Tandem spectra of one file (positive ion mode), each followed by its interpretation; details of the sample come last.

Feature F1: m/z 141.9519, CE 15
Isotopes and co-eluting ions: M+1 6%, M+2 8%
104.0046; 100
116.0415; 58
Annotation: Reads as inorganic or metal-containing ion. This scan alone may not settle the call. Retention 0.6 min.

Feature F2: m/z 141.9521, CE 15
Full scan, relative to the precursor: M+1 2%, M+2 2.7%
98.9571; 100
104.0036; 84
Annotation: Reads as inorganic or metal-containing ion. This scan alone may not settle the call. Retention 0.8 min.

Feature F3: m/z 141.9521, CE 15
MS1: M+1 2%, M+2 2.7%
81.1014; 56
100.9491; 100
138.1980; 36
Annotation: Reads as inorganic or metal-containing ion. This scan alone may not settle the call. Retention 0.8 min.

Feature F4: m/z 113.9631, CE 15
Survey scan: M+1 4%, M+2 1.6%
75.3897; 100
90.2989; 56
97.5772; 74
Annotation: Reads as inorganic or metal-containing ion. This scan alone may not settle the call. Retention 3.6 min.

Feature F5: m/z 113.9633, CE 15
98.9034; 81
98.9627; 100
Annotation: Reads as inorganic or metal-containing ion. This scan alone may not settle the call. Retention 3.7 min.

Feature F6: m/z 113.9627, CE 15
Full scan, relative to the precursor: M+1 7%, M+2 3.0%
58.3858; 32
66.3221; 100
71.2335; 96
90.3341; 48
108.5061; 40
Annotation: Reads as inorganic or metal-containing ion. This scan alone may not settle the call. Retention 3.7 min.

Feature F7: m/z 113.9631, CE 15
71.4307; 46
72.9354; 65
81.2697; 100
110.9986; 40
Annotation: Reads as inorganic or metal-containing ion. This scan alone may not settle the call. Retention 3.8 min.

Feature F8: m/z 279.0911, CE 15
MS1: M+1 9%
77.0375; 3
80.9446; 5
113.9643; 5
128.0652; 4
129.0680; 4
173.0487; 8
183.0332; 9
190.8725; 4
198.8842; 4
201.0449; 100 (C12H10OP+ loss of C6H6)
202.0481; 16
204.0555; 5
220.8919; 3
231.8285; 4
246.1151; 4
272.8027; 3
279.0903; 49 (C18H16OP+ (precursor))
Annotation: C18H16OP+; most likely C18H15OP as [M+H]+. No structure assigned. Likely class: Benzene and substituted derivatives. This scan alone may not settle the call. Retention 3.8 min.
Chance of each structure for C18H15OP [M+H]+: Triphenylphosphine oxide, O=P(c1ccccc1)(c1ccccc1)c1ccccc1, p=0.10; something else, p=0.90

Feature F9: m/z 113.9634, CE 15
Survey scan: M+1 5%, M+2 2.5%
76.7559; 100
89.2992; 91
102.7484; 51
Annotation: Reads as inorganic or metal-containing ion. This scan alone may not settle the call. Retention 3.8 min.

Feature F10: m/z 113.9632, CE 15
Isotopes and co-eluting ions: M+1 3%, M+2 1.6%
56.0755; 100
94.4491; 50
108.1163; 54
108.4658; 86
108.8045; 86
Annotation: Reads as inorganic or metal-containing ion. This scan alone may not settle the call. Retention 3.8 min.

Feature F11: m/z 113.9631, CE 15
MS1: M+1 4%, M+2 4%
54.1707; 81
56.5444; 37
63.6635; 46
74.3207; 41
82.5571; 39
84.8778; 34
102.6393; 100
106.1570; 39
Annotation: Reads as inorganic or metal-containing ion. This scan alone may not settle the call. Retention 3.9 min.

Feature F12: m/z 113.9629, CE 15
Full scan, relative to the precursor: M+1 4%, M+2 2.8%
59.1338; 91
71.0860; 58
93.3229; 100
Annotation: Reads as inorganic or metal-containing ion. This scan alone may not settle the call. Retention 3.9 min.

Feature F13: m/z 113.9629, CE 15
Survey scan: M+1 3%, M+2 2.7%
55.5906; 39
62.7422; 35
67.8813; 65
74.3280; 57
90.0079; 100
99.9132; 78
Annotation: Reads as inorganic or metal-containing ion. This scan alone may not settle the call. Retention 3.9 min.

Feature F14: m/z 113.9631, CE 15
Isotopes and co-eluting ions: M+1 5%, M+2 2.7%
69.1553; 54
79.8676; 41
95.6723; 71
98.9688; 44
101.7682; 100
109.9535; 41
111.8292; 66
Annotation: Reads as inorganic or metal-containing ion. This scan alone may not settle the call. Retention 3.9 min.

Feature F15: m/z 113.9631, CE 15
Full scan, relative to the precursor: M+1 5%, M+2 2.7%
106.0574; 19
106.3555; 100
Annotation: Reads as inorganic or metal-containing ion. This scan alone may not settle the call. Retention 3.9 min.

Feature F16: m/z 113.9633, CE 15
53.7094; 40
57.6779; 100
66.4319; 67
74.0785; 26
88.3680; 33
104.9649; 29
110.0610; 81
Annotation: Reads as inorganic or metal-containing ion. This scan alone may not settle the call. Retention 4.0 min.

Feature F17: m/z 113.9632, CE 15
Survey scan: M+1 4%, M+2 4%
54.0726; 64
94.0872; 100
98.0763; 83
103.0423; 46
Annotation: Reads as inorganic or metal-containing ion. This scan alone may not settle the call. Retention 4.0 min.

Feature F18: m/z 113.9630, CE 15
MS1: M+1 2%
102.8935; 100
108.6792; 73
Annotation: Reads as inorganic or metal-containing ion. This scan alone may not settle the call. Retention 4.0 min.

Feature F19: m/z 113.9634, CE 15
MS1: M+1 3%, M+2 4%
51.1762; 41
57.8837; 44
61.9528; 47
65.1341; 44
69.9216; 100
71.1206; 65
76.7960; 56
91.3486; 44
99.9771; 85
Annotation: Reads as inorganic or metal-containing ion. This scan alone may not settle the call. Retention 4.0 min.

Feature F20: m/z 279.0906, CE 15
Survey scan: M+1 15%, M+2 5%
53.0276; 4
66.0588; 5
77.0366; 4
108.8707; 3
113.9059; 3
116.0620; 5
128.0627; 10
159.0806; 4
171.0352; 14
171.0788; 8
173.0513; 10
174.0492; 4
183.0321; 4
184.0413; 11
201.0436; 100 (C12H10OP+ loss of C6H6)
202.0505; 23
213.8839; 5
219.1827; 4
223.0704; 5
237.7661; 6
241.8797; 3
279.0914; 68 (C18H16OP+ (precursor))
Annotation: [M+H]+ of C18H15OP; best candidate, uncertain: Triphenylphosphine oxide, O=P(c1ccccc1)(c1ccccc1)c1ccccc1. Likely class: Benzene and substituted derivatives. Retention 5.2 min.
Chance of each structure for C18H15OP [M+H]+: Triphenylphosphine oxide, O=P(c1ccccc1)(c1ccccc1)c1ccccc1, p=0.68; something else, p=0.32

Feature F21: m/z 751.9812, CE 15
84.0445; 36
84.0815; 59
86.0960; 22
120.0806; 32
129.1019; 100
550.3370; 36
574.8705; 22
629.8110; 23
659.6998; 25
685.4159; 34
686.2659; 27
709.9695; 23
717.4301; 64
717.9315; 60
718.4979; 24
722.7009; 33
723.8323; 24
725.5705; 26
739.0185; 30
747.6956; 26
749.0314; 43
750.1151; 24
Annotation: No annotation. The spectrum may be mixed. Retention 7.6 min.

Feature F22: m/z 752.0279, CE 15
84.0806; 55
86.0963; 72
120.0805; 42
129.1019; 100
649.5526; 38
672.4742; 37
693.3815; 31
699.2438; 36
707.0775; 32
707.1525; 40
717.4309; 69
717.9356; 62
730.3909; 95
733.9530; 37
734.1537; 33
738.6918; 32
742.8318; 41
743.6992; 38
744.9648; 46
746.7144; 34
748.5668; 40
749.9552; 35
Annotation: Not annotated. The spectrum may be mixed. Retention 7.6 min.

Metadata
Mass spectrometer: Waters SYNAPT G2-S
